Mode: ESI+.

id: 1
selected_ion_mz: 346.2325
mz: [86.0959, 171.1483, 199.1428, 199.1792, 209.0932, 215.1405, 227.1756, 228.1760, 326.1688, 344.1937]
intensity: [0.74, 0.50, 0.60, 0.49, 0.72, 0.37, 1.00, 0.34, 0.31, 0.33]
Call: Likely formula C16H31N3O5 ([M+H]+, ion C16H32N3O5+). This scan alone may not settle the call. (p = 0.90). Elutes at 2.1 min.
Peak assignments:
- 227.1756: C12H23N2O2+ (C4H9NO3 lost)
- 199.1792: C11H23N2O+ (C5H9NO4 lost)
- 199.1428: C10H19N2O2+ (C6H13NO3 lost)
- 171.1483: C9H19N2O+ (C7H13NO4 lost)
- 86.0959: C5H12N+

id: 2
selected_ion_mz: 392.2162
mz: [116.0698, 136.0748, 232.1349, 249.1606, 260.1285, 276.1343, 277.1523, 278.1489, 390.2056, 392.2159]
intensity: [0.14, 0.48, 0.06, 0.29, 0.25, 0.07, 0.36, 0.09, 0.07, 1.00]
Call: [M+H]+ of C20H29N3O5; a weak lead is Leu-Tyr-Pro, CC(C)CC(N)C(=O)NC(Cc1ccc(O)cc1)C(=O)N1CCCC1C(=O)O or something close to it. Likely class: Carboxylic acids and derivatives. (p = 0.50). Elutes at 2.1 min.
Peak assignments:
- 392.2159: C20H30N3O5+ precursor
- 278.1489: C14H20N3O3+ (C6H10O2 lost)
- 277.1523: C15H21N2O3+ (C5H9NO2 lost)
- 260.1285: C15H18NO3+ (C5H12N2O2 lost)
- 136.0748: C8H10NO+
- 116.0698: C5H10NO2+
Candidates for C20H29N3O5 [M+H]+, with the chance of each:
- 0.08 Leu-Tyr-Pro, CC(C)CC(N)C(=O)NC(Cc1ccc(O)cc1)C(=O)N1CCCC1C(=O)O
- 0.05 Ile-Tyr-Pro, CCC(C)C(N)C(=O)NC(Cc1ccc(O)cc1)C(=O)N1CCCC1C(=O)O
- 0.04 Tyr-Ile-Pro, CCC(C)C(NC(=O)C(N)Cc1ccc(O)cc1)C(=O)N1CCCC1C(=O)O
- 0.04 Tyr-Leu-Pro, CC(C)CC(NC(=O)C(N)Cc1ccc(O)cc1)C(=O)N1CCCC1C(=O)O
- 0.03 NCCCCCC(=O)NC(Cc1ccc(O)cc1)C(=O)N1CCCC1C(=O)O (in silico)
- 0.76 none of these

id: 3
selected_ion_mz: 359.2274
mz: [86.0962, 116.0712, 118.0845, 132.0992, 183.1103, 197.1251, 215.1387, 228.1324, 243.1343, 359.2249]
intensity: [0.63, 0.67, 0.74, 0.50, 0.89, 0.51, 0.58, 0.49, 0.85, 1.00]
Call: Ion formula probably C16H31N4O5+. (p = 0.57). Elutes at 2.2 min.
Peak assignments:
- 359.2249: C16H31N4O5+ precursor
- 243.1343: C11H19N2O4+ (C5H12N2O lost)
- 228.1324: C10H18N3O3+ (C6H13NO2 lost)
- 215.1387: C10H19N2O3+ (C6H12N2O2 lost)
- 197.1251: C5H17N4O4+ (C11H14O lost)
- 183.1103: C9H15N2O2+ (C7H16N2O3 lost)
- 116.0712: C5H10NO2+
- 86.0962: C5H12N+
Candidates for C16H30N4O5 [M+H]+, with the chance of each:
- 0.10 Leu-Asn-Ile, CCC(C)C(NC(=O)C(CC(N)=O)NC(=O)C(N)CC(C)C)C(=O)O
- 0.07 Val-Gln-Ile, CCC(C)C(NC(=O)C(CCC(N)=O)NC(=O)C(N)C(C)C)C(=O)O
- 0.04 Val-Gln-Leu, CC(C)CC(NC(=O)C(CCC(N)=O)NC(=O)C(N)C(C)C)C(=O)O
- 0.79 none of these

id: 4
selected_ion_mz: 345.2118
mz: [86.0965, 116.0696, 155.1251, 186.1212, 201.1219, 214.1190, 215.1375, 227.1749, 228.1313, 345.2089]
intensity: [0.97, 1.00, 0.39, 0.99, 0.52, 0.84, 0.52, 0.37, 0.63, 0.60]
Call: Likely formula C15H28N4O5 ([M+H]+, ion C15H29N4O5+). This scan alone may not settle the call. (p = 0.91). Elutes at 2.2 min.
Peak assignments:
- 345.2089: C15H29N4O5+ precursor
- 228.1313: C10H18N3O3+ (C5H11NO2 lost)
- 227.1749: C12H23N2O2+ (C3H6N2O3 lost)
- 215.1375: C10H19N2O3+ (C5H10N2O2 lost)
- 201.1219: C9H17N2O3+ (C6H12N2O2 lost)
- 186.1212: C8H16N3O2+ (C7H13NO3 lost)
- 116.0696: C5H10NO2+
- 86.0965: C5H12N+
Candidates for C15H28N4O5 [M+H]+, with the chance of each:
- 0.13 Ile-Asn-Val, CCC(C)C(N)C(=O)NC(CC(N)=O)C(=O)NC(C(=O)O)C(C)C
- 0.08 Leu-Asn-Val, CC(C)CC(N)C(=O)NC(CC(N)=O)C(=O)NC(C(=O)O)C(C)C
- 0.79 none of these

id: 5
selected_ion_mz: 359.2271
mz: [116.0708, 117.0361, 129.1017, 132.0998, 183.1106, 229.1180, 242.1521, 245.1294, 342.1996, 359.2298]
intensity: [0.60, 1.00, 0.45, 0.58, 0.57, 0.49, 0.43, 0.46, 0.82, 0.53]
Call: Likely formula C16H30N4O5 ([M+H]+, ion C16H31N4O5+). This scan alone may not settle the call. (p = 0.90). Elutes at 2.2 min.
Peak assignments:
- 359.2298: C16H31N4O5+ precursor
- 342.1996: C16H28N3O5+ (NH3 lost)
- 245.1294: C14H17N2O2+ (C2H14N2O3 lost)
- 229.1180: C10H17N2O4+ (C6H14N2O lost)
- 183.1106: C9H15N2O2+ (C7H16N2O3 lost)
- 129.1017: C6H13N2O+
- 116.0708: C5H10NO2+

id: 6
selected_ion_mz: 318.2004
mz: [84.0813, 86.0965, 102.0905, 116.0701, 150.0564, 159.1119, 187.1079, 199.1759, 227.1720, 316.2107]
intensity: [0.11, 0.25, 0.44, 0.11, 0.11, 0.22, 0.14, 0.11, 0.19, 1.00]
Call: Composition C14H28N3O5+; not identified further. This scan alone may not settle the call. Elutes at 2.2 min.

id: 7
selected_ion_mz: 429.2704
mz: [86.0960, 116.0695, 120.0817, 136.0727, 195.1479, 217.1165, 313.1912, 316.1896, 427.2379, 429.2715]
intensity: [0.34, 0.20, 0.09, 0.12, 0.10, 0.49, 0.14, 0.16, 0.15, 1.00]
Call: Likely formula C20H36N4O6 ([M+H]+, ion C20H37N4O6+). Likely class: Polypeptides. This scan alone may not settle the call. (p = 0.92). Elutes at 2.2 min.
Peak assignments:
- 429.2715: C20H37N4O6+ precursor
- 316.1896: C19H26NO3+ (CH11N3O3 lost)
- 313.1912: C19H25N2O2+ (CH12N2O4 lost)
- 217.1165: C9H17N2O4+
- 195.1479: C11H19N2O+
- 116.0695: C5H10NO2+
- 86.0960: C5H12N+

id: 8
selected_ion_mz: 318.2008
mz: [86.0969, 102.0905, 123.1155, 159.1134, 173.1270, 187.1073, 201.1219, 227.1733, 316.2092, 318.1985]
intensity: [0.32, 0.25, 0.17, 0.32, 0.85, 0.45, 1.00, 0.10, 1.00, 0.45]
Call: Likely formula C14H27N3O5 ([M+H]+, ion C14H28N3O5+). Likely class: Carboxylic acids and derivatives. (p = 0.97). Elutes at 2.2 min.
Peak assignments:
- 318.1985: C14H28N3O5+ precursor
- 227.1733: C12H23N2O2+ (C2H5NO3 lost)
- 201.1219: C9H17N2O3+ (C5H11NO2 lost)
- 187.1073: C8H15N2O3+ (C6H13NO2 lost)
- 173.1270: C8H17N2O2+ (C6H11NO3 lost)
- 159.1134: C7H15N2O2+ (C7H13NO3 lost)
- 123.1155: C9H15+ (C5H13N3O5 lost)
- 102.0905: C5H12NO+
- 86.0969: C5H12N+

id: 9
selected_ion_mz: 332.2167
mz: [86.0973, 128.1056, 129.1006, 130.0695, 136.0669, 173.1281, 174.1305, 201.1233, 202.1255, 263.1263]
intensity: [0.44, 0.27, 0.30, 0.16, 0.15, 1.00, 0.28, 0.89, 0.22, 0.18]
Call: Ion formula probably C15H30N3O5+. (p = 0.57). Elutes at 2.2 min.
Peak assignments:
- 201.1233: C9H17N2O3+ (C6H13NO2 lost)
- 173.1281: C8H17N2O2+ (C7H13NO3 lost)
- 129.1006: C6H13N2O+
- 128.1056: C7H14NO+
- 86.0973: C5H12N+
Candidates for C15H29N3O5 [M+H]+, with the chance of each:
- 0.19 Ser-Leu-Leu, CC(C)CC(NC(=O)C(CC(C)C)NC(=O)C(N)CO)C(=O)O
- 0.10 Ser-Ile-Ile, CCC(C)C(NC(=O)C(NC(=O)C(N)CO)C(C)CC)C(=O)O
- 0.08 Ser-Ile-Leu, CCC(C)C(NC(=O)C(N)CO)C(=O)NC(CC(C)C)C(=O)O
- 0.06 Thr-Val-Leu, CC(C)CC(NC(=O)C(NC(=O)C(N)C(C)O)C(C)C)C(=O)O
- 0.04 Ser-Leu-Ile, CCC(C)C(NC(=O)C(CC(C)C)NC(=O)C(N)CO)C(=O)O
- 0.53 none of these

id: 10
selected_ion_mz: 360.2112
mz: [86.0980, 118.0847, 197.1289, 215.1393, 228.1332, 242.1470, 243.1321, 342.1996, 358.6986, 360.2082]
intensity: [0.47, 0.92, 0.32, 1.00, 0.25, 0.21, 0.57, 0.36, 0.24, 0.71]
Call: Likely formula C16H29N3O6 ([M+H]+, ion C16H30N3O6+). This scan alone may not settle the call. (p = 0.92). Elutes at 2.3 min.
Peak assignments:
- 360.2082: C16H30N3O6+ precursor
- 342.1996: C16H28N3O5+ (H2O lost)
- 243.1321: C11H19N2O4+ (C5H11NO2 lost)
- 242.1470: C11H20N3O3+ (C5H10O3 lost)
- 228.1332: C10H18N3O3+ (C6H12O3 lost)
- 215.1393: C10H19N2O3+ (C6H11NO3 lost)
- 197.1289: C10H17N2O2+ (C6H13NO4 lost)
- 118.0847: C5H12NO2+

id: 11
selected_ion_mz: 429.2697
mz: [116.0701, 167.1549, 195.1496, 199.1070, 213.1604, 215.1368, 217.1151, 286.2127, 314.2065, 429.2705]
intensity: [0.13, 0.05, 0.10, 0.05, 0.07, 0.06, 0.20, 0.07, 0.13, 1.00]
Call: Ion formula probably C20H37N4O6+. (p = 0.57). Elutes at 2.3 min.
Peak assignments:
- 429.2705: C20H37N4O6+ precursor
- 314.2065: C15H28N3O4+ (C5H9NO2 lost)
- 217.1151: C9H17N2O4+
- 215.1368: C10H19N2O3+
- 213.1604: C11H21N2O2+
- 199.1070: C9H15N2O3+
- 195.1496: C11H19N2O+
- 116.0701: C5H10NO2+

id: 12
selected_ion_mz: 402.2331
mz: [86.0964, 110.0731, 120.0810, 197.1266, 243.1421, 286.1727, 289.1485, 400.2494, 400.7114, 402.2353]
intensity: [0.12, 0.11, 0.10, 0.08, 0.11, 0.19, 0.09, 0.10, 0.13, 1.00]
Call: By mass alone: 120.0810 C8H10N+, 86.0964 C5H12N+. Commonly read as 120.0810 (phenylalanine immonium), 86.0964 (leucine or isoleucine immonium), though other structures fit. Elutes at 2.3 min.

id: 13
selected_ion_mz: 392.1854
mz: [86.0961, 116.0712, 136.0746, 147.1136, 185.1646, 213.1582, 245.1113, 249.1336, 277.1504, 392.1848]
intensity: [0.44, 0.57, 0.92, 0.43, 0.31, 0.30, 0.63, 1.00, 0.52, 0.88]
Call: By mass alone: 116.0712 C5H10NO2+, 86.0961 C5H12N+. Commonly read as 86.0961 (leucine or isoleucine immonium), though other structures fit. Elutes at 2.3 min.

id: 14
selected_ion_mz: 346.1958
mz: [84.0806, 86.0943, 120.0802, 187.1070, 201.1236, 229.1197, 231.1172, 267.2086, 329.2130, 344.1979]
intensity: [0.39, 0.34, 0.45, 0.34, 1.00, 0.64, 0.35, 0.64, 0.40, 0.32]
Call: Composition C15H28N3O6+; not identified further. This scan alone may not settle the call. Elutes at 2.3 min.

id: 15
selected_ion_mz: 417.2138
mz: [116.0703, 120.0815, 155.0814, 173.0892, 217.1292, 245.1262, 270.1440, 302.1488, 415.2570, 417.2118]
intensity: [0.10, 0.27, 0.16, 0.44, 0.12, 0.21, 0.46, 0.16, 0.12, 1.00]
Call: [M+H]+ of C21H28N4O5; probably NC(Cc1ccccc1)C(=O)N1CCCC1C(=O)NCC(=O)N1CCCC1C(=O)O or a near isomer. Likely class: Polypeptides. (p = 0.72). Elutes at 2.4 min.
Peak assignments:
- 417.2118: C21H29N4O5+ precursor
- 302.1488: C16H20N3O3+ (C5H9NO2 lost)
- 270.1440: C12H20N3O4+ (C9H9NO lost)
- 245.1262: C14H17N2O2+ (C7H12N2O3 lost)
- 217.1292: C8H17N4O3+
- 155.0814: C7H11N2O2+
- 120.0815: C8H10N+
- 116.0703: C5H10NO2+
Candidates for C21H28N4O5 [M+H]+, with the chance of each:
- 0.72 NC(Cc1ccccc1)C(=O)N1CCCC1C(=O)NCC(=O)N1CCCC1C(=O)O
- 0.28 none of these

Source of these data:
Sample origin: Mus musculus
Mass spectrometer: maXis
Strain: C57Bl/6
Extract: ethanol-water (9:1)
Treatment: high-fat diet
Genotype: wild type
Material: feces
Method: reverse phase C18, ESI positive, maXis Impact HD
Health: obese only
Time: 6 months
Antibiotics: none
Title: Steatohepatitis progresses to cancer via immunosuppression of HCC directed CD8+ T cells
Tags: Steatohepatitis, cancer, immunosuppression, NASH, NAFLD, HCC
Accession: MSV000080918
